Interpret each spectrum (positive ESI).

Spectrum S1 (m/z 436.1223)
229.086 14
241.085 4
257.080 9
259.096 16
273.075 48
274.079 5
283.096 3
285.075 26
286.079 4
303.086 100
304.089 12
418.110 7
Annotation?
Ion formula probably C20H22NO10+. (p = 0.64). RT 4.1 min.
Assigned peaks: 303.086: C16H15O6+ (loss of C4H7NO4); 285.075: C16H13O5+ (loss of C4H9NO5); 273.075: C15H13O5+ (loss of C5H9NO5); 259.096: C15H15O4+ (loss of C5H7NO6); 257.080: C15H13O4+ (loss of C5H9NO6); 229.086: C14H13O3+

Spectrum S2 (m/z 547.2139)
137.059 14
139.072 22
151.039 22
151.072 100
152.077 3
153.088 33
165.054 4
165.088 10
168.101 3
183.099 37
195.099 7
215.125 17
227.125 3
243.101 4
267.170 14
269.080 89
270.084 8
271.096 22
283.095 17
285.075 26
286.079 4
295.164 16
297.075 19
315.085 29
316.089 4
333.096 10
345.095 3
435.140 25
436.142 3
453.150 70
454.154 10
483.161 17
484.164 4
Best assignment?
Ion formula probably C28H35O11+. This scan alone may not settle the call. RT 4.1 min.

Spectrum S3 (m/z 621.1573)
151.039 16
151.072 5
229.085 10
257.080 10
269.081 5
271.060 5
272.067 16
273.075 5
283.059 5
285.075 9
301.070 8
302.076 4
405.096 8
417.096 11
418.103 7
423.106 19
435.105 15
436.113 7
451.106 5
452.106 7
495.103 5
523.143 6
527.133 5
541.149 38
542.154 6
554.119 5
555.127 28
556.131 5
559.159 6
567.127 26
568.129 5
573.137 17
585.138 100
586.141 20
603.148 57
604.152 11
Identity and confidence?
Ranked ion formulas (unconfirmed): C32H29O13+, score 0.74. Top candidate: [M+H]+ of C32H28O13. If C32H29O13+: assigned ions: 603.148 C32H27O12+, 585.138 C32H25O11+, 573.137 C31H25O11+, 567.127 C32H23O10+, 559.159 C31H27O10+, 555.127 C31H23O10+, 541.149 C31H25O9+, 527.133 C30H23O9+, 435.105 C24H19O8+, 423.106 C23H19O8+, 417.096 C24H17O7+, 405.096 C23H17O7+, 301.070 C16H13O6+, 285.075 C16H13O5+, 283.059 C16H11O5+, 273.075 C15H13O5+, 271.060 C15H11O5+, 269.081 C16H13O4+, 257.080 C15H13O4+, 229.085 C14H13O3+, 151.039 C8H7O3+. Precursor loses H2O to 603.148, 2 H2O to 585.138, 3 H2O to 567.127. RT 4.1 min.

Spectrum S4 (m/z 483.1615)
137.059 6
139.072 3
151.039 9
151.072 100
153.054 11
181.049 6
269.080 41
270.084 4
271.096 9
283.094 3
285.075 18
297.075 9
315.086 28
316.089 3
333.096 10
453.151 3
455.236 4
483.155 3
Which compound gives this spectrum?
Ion formula probably C24H28NaO9+. This ion alone may not settle the call. (p = 0.67). RT 4.2 min.
Assigned peaks: 333.096: C17H17O7+ (loss of C7H11NaO2); 315.086: C17H15O6+ (loss of C7H13NaO3); 297.075: C17H13O5+ (loss of C7H15NaO4); 285.075: C16H13O5+ (loss of C8H15NaO4); 271.096: C16H15O4+; 269.080: C16H13O4+; 181.049: C9H9O4+; 153.054: C8H9O3+; 151.072: C7H12NaO2+; 151.039: C8H7O3+; 137.059: C8H9O2+

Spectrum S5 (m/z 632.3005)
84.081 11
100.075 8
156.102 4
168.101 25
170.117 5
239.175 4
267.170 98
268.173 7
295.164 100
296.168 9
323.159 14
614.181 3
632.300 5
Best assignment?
Low-mass fragments fit 100.075 C5H10NO+, 84.081 C5H10N+. RT 4.2 min.

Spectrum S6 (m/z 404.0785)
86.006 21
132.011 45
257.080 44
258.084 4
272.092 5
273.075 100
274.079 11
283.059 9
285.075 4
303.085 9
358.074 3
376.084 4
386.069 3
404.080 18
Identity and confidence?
Ranked ion formulas (unconfirmed): C19H18NO7S+, score 0.47. RT 4.3 min.

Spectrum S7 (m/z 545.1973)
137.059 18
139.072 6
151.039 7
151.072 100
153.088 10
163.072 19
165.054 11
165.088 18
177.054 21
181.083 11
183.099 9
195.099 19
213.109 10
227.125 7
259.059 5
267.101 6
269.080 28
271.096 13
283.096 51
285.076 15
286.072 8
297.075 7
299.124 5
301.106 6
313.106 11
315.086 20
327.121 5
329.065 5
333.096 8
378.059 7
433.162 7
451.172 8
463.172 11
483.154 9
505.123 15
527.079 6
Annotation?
Ranked ion formulas (unconfirmed): C26H34NaO11+, score 0.21. Low-mass fragments fit 137.059 C8H9O2+. RT 4.3 min.

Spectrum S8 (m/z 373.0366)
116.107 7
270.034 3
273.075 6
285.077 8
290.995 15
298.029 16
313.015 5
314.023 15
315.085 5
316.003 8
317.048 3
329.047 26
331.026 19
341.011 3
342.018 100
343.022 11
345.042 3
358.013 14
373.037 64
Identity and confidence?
Ranked ion formulas (unconfirmed): C18H13O7S+, score 0.90. Top candidate: [M+H]+ of C18H12O7S. If C18H13O7S+: assigned ions: 331.026 C16H11O6S+, 329.047 C17H13O5S+, 313.015 C16H9O5S+, 290.995 C13H7O6S+, 273.075 C15H13O5+. Precursor loses C2H2O to 331.026, CO2 to 329.047. RT 4.3 min.

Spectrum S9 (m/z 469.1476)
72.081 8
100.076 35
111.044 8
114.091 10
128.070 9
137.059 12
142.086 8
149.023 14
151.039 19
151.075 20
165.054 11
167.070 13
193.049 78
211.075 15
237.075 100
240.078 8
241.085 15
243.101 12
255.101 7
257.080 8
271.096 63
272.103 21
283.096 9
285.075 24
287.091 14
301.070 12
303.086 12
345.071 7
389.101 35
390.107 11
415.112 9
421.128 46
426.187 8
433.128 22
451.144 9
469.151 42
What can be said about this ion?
Ion formula probably C25H25O9+. (p = 0.76). RT 4.3 min.
Assigned peaks: 469.151: C25H25O9+ precursor; 433.128: C25H21O7+ (loss of 2 H2O); 421.128: C24H21O7+ (loss of CH4O2); 389.101: C23H17O6+ (loss of C2H8O3); 303.086: C16H15O6+ (loss of C9H10O3); 301.070: C16H13O6+ (loss of C9H12O3); 287.091: C16H15O5+ (loss of C9H10O4); 285.075: C16H13O5+ (loss of C9H12O4); 283.096: C17H15O4+ (loss of C8H10O5); 271.096: C16H15O4+ (loss of C9H10O5); 257.080: C15H13O4+; 255.101: C16H15O3+; 243.101: C15H15O3+; 241.085: C15H13O3+; 237.075: C12H13O5+; 211.075: C14H11O2+; 193.049: C10H9O4+; 167.070: C9H11O3+; 165.054: C9H9O3+; 151.075: C9H11O2+; 151.039: C8H7O3+; 149.023: C8H5O3+; 137.059: C8H9O2+; 111.044: C6H7O2+

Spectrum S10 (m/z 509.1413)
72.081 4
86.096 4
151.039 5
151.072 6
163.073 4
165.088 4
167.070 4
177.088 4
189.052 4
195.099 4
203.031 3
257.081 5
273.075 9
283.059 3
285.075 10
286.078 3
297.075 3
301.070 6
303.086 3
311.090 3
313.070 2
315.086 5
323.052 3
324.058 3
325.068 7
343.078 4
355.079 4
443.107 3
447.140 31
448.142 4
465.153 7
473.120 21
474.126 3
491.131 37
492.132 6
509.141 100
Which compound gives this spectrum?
Precursor loses H2O to 491.131, 2 H2O to 473.120, CO2 to 465.153. Low-mass fragments fit 167.070 C9H11O3+, 86.096 C5H12N+, 72.081 C4H10N+. RT 4.3 min.

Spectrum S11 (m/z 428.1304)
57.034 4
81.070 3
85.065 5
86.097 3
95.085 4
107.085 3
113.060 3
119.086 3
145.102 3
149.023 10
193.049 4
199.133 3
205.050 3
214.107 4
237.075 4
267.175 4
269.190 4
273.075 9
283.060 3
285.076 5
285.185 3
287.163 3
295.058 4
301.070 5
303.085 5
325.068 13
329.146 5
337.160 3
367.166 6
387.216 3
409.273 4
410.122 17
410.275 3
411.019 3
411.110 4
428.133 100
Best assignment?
Ion formula probably C20H23NNaO8+. (p = 0.57). RT 4.3 min.
Assigned peaks: 428.133: C20H23NNaO8+ precursor; 325.068: C16H14NaO6+ (loss of C4H9NO2); 303.085: C16H15O6+ (loss of C4H8NNaO2); 301.070: C16H13O6+ (loss of C4H10NNaO2); 295.058: C15H12NaO5+ (loss of C5H11NO3); 285.076: C16H13O5+ (loss of C4H10NNaO3); 283.060: C16H11O5+ (loss of C4H12NNaO3); 273.075: C15H13O5+ (loss of C5H10NNaO3); 237.075: C12H13O5+ (loss of C8H10NNaO3); 214.107: C10H16NO4+; 205.050: C11H9O4+; 199.133: C11H19O3+; 193.049: C10H9O4+; 149.023: C8H5O3+; 145.102: C11H13+; 119.086: C9H11+; 113.060: C6H9O2+; 107.085: C8H11+; 95.085: C7H11+; 86.097: C5H12N+; 85.065: C5H9O+; 81.070: C6H9+; 57.034: C3H5O+

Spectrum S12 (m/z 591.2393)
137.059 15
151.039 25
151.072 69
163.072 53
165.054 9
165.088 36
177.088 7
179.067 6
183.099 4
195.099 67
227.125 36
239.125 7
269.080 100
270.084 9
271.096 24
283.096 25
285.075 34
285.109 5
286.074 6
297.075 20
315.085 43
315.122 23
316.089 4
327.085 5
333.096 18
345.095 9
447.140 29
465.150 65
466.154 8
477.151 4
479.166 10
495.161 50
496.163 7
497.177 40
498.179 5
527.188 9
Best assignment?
Not annotated. RT 4.4 min.

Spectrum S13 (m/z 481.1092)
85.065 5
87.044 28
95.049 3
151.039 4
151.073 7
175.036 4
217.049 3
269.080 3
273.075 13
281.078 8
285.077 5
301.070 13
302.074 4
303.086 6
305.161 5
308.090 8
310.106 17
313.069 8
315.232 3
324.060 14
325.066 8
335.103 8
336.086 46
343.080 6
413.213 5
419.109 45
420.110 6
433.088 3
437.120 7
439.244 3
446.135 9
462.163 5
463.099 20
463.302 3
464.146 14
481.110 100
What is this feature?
Ion C23H22NaO10+, likely [M+Na]+ of C23H22O10; structure open. (p = 0.96). RT 4.4 min.
Assigned peaks: 481.110: C23H22NaO10+ precursor; 463.099: C23H20NaO9+ (loss of H2O); 437.120: C22H22NaO8+ (loss of CO2); 433.088: C22H18NaO8+ (loss of CH4O2); 419.109: C22H20NaO7+ (loss of CH2O3); 343.080: C18H15O7+ (loss of C5H7NaO3); 324.060: C16H13NaO6+•; 313.069: C17H13O6+ (loss of C6H9NaO4); 303.086: C16H15O6+ (loss of C7H7NaO4); 301.070: C16H13O6+ (loss of C7H9NaO4); 281.078: C15H14NaO4+; 273.075: C15H13O5+; 269.080: C16H13O4+; 217.049: C12H9O4+; 175.036: C8H8NaO3+; 151.073: C7H12NaO2+; 151.039: C8H7O3+; 95.049: C6H7O+; 87.044: C4H7O2+; 85.065: C5H9O+

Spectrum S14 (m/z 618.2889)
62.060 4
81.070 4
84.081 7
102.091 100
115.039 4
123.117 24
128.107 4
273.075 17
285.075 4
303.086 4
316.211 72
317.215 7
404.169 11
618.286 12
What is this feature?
Low-mass fragments fit 123.117 C9H15+, 102.091 C5H12NO+, 84.081 C5H10N+. RT 4.4 min.

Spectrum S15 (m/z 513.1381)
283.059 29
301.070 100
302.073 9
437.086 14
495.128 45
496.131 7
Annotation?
Ion formula probably C26H25O11+. (p = 0.87). RT 4.6 min.
Assigned peaks: 495.128: C26H23O10+ (loss of H2O); 437.086: C23H17O9+ (loss of C3H8O2); 301.070: C16H13O6+; 283.059: C16H11O5+

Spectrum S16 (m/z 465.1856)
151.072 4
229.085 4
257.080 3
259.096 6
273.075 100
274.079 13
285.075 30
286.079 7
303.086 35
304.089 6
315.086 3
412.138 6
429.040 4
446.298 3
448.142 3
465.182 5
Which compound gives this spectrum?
Ranked ion formulas (unconfirmed): C22H29N2O9+, score 0.61. Top candidate: [M+H]+ of C22H28N2O9. If C22H29N2O9+: assigned ions: 412.138 C22H22NO7+, 303.086 C16H15O6+, 285.075 C16H13O5+, 273.075 C15H13O5+, 259.096 C15H15O4+, 229.085 C14H13O3+. RT 4.6 min.

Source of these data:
Source: Alternaria
MS platform: Q Exactive
Extract: ethyl acetate
Material: fungal culture extract
Time: 3 weeks
Method: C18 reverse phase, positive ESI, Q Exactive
Dataset: Chemical and Genetic Fungal Diversity
Accession: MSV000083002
